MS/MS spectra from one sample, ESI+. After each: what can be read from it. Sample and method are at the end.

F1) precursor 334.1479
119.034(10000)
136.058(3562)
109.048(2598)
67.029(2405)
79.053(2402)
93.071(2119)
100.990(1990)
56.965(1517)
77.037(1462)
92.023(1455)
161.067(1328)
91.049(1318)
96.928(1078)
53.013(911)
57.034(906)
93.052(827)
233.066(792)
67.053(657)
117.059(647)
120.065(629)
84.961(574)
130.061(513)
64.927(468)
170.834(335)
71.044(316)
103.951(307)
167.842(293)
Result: Small ions: 120.065 C4H10NO3+, 109.048 C3H9O4+, 93.071 C7H9+, 67.029 C3H3N2+, 57.034 C3H5O+, 53.013 C2HN2+. Retention time: 0.7 min.

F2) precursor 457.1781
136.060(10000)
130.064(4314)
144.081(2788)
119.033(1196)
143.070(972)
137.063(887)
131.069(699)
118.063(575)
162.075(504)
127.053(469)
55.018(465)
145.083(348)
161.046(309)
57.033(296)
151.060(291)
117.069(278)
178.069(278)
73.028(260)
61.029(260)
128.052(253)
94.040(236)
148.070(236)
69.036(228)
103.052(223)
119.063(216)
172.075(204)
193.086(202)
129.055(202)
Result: Small ions: 144.081 C10H10N+. Formula candidates: C24H29N2O5S+ (score 0.10, explains 97%). Retention time: 1.0 min.

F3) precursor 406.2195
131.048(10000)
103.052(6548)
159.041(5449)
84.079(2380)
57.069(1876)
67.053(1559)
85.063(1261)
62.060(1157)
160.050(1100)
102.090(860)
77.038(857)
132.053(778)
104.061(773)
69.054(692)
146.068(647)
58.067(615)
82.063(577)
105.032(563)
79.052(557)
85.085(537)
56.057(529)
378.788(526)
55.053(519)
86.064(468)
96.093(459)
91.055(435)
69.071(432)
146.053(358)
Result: Small ions: 77.038 C6H5+, 62.060 C2H8NO+, 57.069 C4H9+, 55.053 C4H7+. Retention time: 1.1 min.

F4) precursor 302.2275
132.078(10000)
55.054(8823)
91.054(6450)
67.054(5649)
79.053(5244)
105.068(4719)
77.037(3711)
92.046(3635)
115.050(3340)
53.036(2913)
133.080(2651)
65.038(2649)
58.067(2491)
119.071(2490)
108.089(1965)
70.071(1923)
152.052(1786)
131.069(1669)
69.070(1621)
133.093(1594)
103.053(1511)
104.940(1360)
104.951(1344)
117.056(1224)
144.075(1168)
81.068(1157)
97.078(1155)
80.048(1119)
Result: Small ions: 69.070 C5H9+, 58.067 C3H8N+, 55.054 C4H7+. Retention time: 1.2 min.

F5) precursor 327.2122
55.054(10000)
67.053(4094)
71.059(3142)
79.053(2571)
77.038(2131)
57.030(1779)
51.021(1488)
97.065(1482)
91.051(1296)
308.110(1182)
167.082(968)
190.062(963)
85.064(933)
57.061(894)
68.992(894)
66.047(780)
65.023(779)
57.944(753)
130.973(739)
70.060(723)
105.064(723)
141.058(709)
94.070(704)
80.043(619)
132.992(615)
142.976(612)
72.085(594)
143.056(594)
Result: Small ions: 105.064 C3H9N2O2+, 71.059 C3H7N2+, 55.054 C4H7+. Retention time: 1.4 min.

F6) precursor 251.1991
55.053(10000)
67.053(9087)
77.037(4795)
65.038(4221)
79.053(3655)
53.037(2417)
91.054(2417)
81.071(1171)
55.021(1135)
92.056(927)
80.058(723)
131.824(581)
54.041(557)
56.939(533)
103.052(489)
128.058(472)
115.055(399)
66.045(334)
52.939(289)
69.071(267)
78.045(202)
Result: Likely formula C16H26O2 ([M+H]+, ion C16H27O2+). Retention time: 1.4 min.
Annotated peaks: m/z 103.052 C8H7+ | m/z 91.054 C7H7+ | m/z 81.071 C6H9+ | m/z 79.053 C6H7+ | m/z 77.037 C6H5+ | m/z 67.053 C5H7+ | m/z 65.038 C5H5+ | m/z 55.053 C4H7+ | m/z 53.037 C4H5+

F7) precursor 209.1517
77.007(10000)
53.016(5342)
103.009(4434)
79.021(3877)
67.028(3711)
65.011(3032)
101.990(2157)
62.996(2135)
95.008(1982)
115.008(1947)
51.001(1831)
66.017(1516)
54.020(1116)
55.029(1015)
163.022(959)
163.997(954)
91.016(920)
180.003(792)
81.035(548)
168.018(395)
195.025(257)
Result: Unknown. Retention time: 1.4 min.

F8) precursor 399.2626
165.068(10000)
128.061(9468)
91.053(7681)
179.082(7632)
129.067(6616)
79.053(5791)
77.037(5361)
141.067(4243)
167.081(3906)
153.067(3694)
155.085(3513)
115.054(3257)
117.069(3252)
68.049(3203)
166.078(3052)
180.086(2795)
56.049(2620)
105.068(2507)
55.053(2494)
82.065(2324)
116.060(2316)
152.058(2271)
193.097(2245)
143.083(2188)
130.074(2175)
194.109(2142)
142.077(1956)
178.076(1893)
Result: Small ions: 82.065 C5H8N+, 56.049 C3H6N+, 55.053 C4H7+. Formula candidates: C24H35N2O3+ (score 0.38, explains 90%). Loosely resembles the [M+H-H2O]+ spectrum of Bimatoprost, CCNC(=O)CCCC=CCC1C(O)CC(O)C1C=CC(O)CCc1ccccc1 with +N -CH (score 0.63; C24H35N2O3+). Retention time: 1.8 min.

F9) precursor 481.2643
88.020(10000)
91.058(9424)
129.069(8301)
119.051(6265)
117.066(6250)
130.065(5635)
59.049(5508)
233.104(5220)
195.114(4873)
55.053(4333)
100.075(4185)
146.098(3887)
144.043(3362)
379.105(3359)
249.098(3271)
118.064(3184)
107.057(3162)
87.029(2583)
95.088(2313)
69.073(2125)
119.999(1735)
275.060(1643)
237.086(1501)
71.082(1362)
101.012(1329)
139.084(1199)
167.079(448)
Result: Small ions: 130.065 C9H8N+, 59.049 C3H7O+, 55.053 C4H7+. Commonly read as 130.065 (indole methylene), though other structures fit. Retention time: 1.9 min.

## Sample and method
Organism: Antarctic bacteria
Acquired on: Agilent QTOF
Sample: medium: ISP4
Study: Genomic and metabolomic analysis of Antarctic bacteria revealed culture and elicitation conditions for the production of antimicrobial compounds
